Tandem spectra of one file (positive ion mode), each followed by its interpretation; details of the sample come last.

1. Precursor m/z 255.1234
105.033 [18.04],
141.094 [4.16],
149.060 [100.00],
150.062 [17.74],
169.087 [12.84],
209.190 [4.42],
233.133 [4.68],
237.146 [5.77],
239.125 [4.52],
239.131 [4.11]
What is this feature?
Assigned ions: 149.060 C9H9O2+, 105.033 C7H5O+. Tentative composition C13H19O5+. (p = 0.57). Eluted at 3.5 min.
Chance of each structure for C13H18O5 [M+H]+: 2-[2-(2-hydroxyethoxy)ethoxy]ethyl benzoate, O=C(OCCOCCOCCO)c1ccccc1: 0.35 | none of these: 0.65

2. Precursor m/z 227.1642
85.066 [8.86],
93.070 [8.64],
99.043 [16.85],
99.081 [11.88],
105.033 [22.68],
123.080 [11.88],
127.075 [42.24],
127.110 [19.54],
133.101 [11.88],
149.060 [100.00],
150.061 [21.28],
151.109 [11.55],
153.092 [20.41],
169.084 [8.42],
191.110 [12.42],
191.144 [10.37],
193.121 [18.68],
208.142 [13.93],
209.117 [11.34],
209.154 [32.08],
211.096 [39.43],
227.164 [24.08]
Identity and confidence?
Composition C13H23O3+; not identified further. This ion alone may not settle the call. Much of the strong signal is not assigned to this ion. Eluted at 3.5 min.

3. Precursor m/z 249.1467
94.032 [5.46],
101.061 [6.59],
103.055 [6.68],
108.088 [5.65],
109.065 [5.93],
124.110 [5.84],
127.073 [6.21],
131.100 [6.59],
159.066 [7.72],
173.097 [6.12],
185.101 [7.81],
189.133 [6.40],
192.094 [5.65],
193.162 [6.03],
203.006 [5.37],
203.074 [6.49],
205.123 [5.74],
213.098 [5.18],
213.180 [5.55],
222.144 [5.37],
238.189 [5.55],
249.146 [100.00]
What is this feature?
Tentative composition C13H22NaO3+. This scan alone may not settle the call. Eluted at 3.5 min.

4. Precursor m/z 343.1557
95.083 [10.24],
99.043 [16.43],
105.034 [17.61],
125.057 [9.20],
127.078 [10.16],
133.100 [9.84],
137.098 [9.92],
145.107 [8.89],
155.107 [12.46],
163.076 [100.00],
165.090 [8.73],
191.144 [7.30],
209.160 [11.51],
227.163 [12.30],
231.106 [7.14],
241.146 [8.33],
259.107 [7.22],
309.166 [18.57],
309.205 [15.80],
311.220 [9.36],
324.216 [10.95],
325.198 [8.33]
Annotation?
Fragment formulas: 165.090 C10H13O2+, 163.076 C10H11O2+, 155.107 C9H15O2+, 133.100 C10H13+, 105.034 C7H5O+. [M+H]+ of C20H22O5; a weak lead is Di(propylene glycol) dibenzoate, CC(COCC(C)OC(=O)c1ccccc1)OC(=O)c1ccccc1 or something close to it. (p = 0.57). Eluted at 3.5 min.
Chance of each structure for C20H22O5 [M+H]+: Di(propylene glycol) dibenzoate, CC(COCC(C)OC(=O)c1ccccc1)OC(=O)c1ccccc1: 0.43 | 3-(3-benzoyloxypropoxy)propyl benzoate, O=C(OCCCOCCCOC(=O)c1ccccc1)c1ccccc1: 0.12 | 2-(2-benzoyloxypropoxy)propyl benzoate, CC(COC(=O)c1ccccc1)OCC(C)OC(=O)c1ccccc1: 0.04 | none of these: 0.41

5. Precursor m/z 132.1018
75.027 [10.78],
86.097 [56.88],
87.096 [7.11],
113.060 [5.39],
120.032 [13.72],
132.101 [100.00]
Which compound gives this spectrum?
Likely formula C6H13NO2 ([M+H]+, ion C6H14NO2+). (p = 0.86). Eluted at 3.6 min.
Chance of each structure for C6H13NO2 [M+H]+: Leucine, CC(C)CC(N)C(=O)O: 0.26 | Isoleucine, CCC(C)C(N)C(=O)O: 0.04 | none of these: 0.70

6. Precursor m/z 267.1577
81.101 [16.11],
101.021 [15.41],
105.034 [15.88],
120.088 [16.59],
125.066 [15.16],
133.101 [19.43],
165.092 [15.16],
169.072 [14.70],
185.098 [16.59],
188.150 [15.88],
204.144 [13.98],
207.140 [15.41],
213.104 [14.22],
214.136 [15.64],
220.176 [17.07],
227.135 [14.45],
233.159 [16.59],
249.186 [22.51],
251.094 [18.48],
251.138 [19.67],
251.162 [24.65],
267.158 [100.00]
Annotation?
Tentative composition C15H23O4+. This scan alone may not settle the call. Much of the strong signal is not assigned to this ion. Eluted at 3.6 min.

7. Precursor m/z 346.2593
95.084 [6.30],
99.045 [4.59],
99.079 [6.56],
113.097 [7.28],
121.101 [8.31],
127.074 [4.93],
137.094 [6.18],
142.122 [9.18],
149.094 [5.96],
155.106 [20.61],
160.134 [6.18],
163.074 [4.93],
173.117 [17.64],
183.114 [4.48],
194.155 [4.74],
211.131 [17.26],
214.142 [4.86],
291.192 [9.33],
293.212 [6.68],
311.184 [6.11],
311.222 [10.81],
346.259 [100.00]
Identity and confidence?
Assigned ions: 311.222 C18H31O4+, 173.117 C9H17O3+, 155.106 C9H15O2+, 142.122 C8H16NO+. Tentative composition C18H36NO5+. Eluted at 3.6 min.

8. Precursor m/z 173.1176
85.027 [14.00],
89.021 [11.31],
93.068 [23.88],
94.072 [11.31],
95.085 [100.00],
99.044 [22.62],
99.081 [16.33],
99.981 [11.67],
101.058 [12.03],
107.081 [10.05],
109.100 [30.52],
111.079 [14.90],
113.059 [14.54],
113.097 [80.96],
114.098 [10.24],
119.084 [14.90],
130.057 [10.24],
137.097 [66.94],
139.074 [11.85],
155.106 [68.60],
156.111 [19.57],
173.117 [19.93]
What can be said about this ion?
Likely formula C9H16O3 ([M+H]+, ion C9H17O3+). This scan alone may not settle the call. (p = 0.77). Eluted at 3.6 min.

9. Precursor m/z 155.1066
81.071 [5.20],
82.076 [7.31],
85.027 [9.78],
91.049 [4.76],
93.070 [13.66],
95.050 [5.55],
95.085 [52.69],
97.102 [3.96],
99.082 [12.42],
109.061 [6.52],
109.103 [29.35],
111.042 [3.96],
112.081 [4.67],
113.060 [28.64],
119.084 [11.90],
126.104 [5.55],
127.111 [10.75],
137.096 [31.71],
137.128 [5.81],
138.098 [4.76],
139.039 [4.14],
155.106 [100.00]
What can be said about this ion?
Likely formula C9H14O2 ([M+H]+, ion C9H15O2+). (p = 0.86). Eluted at 3.6 min.

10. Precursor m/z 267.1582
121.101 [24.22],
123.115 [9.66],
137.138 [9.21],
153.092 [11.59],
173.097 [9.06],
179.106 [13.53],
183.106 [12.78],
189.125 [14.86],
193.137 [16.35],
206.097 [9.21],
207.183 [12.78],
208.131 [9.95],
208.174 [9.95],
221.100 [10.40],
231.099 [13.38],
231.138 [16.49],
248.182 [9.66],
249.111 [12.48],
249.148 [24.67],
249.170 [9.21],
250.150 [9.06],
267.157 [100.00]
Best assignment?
Tentative composition C15H23O4+. This scan alone may not settle the call. Eluted at 3.7 min.

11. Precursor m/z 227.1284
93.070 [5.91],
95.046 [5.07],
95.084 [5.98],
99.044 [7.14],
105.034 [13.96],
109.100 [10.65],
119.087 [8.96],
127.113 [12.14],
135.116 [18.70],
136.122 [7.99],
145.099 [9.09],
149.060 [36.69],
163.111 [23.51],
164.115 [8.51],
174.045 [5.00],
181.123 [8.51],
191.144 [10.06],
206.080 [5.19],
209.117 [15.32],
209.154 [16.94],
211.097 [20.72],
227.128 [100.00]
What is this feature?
Composition C12H19O4+; not identified further. This scan alone may not settle the call. Eluted at 3.8 min.

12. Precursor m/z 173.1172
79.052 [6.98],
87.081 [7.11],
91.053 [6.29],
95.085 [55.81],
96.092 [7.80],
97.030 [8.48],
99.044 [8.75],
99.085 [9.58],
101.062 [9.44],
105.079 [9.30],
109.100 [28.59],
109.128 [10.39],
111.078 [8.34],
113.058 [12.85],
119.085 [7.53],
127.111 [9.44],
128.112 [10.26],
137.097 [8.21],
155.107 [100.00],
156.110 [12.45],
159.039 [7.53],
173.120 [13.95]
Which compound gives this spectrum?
Likely formula C9H16O3 ([M+H]+, ion C9H17O3+). This scan alone may not settle the call. (p = 0.90). Eluted at 3.8 min.
Chance of each structure for C9H16O3 [M+H]+: 4-oxononanoic acid, CCCCCC(=O)CCC(=O)O: 0.18 | 6-(2-hydroxybutyl)oxan-2-one, CCC(O)CC1CCCC(=O)O1: 0.05 | none of these: 0.77

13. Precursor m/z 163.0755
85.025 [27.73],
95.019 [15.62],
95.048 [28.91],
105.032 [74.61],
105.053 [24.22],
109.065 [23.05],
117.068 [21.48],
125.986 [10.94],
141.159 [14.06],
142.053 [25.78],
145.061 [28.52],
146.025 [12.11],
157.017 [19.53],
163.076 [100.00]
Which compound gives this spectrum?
Peaks explained: 109.065 C7H9O+, 95.048 C6H7O+. Likely formula C10H10O2 ([M+H]+, ion C10H11O2+). Eluted at 3.9 min.

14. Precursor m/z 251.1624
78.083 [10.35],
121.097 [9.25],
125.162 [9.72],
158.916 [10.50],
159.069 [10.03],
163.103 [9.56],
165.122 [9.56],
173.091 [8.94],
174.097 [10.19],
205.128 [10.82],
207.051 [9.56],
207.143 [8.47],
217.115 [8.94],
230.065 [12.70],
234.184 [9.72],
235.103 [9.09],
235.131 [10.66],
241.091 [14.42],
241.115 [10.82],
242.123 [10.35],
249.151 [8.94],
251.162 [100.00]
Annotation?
Tentative composition C13H24NaO3+. This scan alone may not settle the call. Eluted at 3.9 min.

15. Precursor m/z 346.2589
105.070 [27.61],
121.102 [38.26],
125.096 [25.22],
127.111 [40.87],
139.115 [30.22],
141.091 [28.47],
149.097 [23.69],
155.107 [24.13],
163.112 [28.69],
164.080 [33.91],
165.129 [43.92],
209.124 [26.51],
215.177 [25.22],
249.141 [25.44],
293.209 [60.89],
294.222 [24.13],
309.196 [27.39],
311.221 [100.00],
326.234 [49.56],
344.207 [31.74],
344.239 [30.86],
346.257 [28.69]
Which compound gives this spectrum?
Fragments: 311.221 C18H31O4+, 163.112 C11H15O+, 141.091 C8H13O2+, 127.111 C8H15O+, 121.102 C9H13+, 105.070 C8H9+. Tentative composition C18H36NO5+. Eluted at 4.0 min.

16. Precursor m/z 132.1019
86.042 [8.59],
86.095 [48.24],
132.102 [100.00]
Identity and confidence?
Composition C6H14NO2+; not identified further. This scan alone may not settle the call. Eluted at 4.1 min.

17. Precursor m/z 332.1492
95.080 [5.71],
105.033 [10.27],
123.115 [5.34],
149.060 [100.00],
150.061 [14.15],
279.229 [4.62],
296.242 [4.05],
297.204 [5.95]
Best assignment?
Peaks explained: 149.060 C9H9O2+, 105.033 C7H5O+. Tentative composition C18H22NO5+. (p = 0.84). Eluted at 4.2 min.

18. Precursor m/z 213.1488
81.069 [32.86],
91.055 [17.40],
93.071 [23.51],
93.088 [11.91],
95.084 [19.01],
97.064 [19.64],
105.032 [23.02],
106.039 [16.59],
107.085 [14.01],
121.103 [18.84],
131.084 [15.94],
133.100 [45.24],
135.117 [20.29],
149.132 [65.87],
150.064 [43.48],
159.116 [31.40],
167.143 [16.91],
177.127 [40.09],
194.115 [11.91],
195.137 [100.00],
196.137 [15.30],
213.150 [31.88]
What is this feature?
Assigned ions: 195.137 C12H19O2+, 177.127 C12H17O+, 149.132 C11H17+, 133.100 C10H13+. Likely formula C12H20O3 ([M+H]+, ion C12H21O3+). (p = 0.84). Eluted at 4.2 min.

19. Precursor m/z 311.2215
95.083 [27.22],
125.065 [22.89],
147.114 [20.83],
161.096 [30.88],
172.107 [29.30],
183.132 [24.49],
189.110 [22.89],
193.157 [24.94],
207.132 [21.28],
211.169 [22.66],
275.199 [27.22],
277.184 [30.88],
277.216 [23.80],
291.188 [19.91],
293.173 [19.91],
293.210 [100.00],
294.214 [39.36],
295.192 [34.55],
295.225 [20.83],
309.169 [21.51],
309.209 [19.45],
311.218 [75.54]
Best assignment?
Neutral losses: H2O to 293.210, 2 H2O to 275.199. Eluted at 4.5 min.

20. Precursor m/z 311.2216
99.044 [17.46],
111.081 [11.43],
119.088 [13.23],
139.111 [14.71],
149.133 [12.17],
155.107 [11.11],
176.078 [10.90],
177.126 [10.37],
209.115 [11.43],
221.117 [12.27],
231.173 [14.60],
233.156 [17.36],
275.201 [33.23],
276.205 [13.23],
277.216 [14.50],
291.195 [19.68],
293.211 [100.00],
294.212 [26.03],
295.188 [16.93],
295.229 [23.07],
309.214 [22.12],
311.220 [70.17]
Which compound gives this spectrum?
Peaks explained: 293.211 C18H29O3+, 275.201 C18H27O2+. Tentative composition C18H31O4+. Eluted at 4.5 min.

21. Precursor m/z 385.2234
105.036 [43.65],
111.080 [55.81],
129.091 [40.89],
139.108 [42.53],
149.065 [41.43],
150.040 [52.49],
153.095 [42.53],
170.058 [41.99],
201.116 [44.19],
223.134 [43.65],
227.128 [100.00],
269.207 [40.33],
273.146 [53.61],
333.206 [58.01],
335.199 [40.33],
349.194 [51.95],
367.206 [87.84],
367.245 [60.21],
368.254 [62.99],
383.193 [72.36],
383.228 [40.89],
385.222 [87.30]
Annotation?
Fragments: 227.128 C12H19O4+, 223.134 C13H19O3+, 129.091 C7H13O2+, 111.080 C7H11O+. Tentative composition C20H33O7+. Eluted at 4.5 min.

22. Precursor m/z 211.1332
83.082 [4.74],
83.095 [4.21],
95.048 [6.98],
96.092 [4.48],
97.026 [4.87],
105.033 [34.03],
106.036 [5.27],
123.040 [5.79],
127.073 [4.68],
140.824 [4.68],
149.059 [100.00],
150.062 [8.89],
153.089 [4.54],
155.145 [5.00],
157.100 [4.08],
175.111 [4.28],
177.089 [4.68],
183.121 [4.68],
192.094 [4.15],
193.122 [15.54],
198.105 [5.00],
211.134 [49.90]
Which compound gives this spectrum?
Fragments: 193.122 C12H17O2+, 175.111 C12H15O+, 105.033 C7H5O+, 95.048 C6H7O+. Likely formula C12H18O3 ([M+H]+, ion C12H19O3+). Eluted at 4.5 min.

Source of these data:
Species: Homo sapiens
Acquired on: maXis
Preparation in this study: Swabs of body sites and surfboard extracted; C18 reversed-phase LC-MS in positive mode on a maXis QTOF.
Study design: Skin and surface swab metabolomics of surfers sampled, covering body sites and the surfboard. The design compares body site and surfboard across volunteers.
This injection: material: skin swab: Eye; method: C18 reversed phase, positive mode, maXis
Dataset: Surferbiome Ireland
Tags: surfer, american gut
